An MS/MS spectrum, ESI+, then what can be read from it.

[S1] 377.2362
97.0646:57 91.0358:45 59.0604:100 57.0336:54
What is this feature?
Best ion formula, uncertain: C18H34NO7+. The selected precursor is its M+1 isotope peak. The spectrum may be mixed. RT 29.9 min. Energy setting: 30.

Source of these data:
Source: Caenorhabditis elegans
Acquired on: Thermo Orbitrap ID-X Tribrid
Study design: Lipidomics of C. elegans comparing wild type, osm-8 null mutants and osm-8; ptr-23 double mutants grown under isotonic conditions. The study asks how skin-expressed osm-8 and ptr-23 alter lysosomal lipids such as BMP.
Time: day 1 adult
Genotype: wild type
Medium: NGM plates with OP50, 51 mM NaCl
Material: whole worms (day 1 adults)
Method: positive mode lipidomics, C18
Study: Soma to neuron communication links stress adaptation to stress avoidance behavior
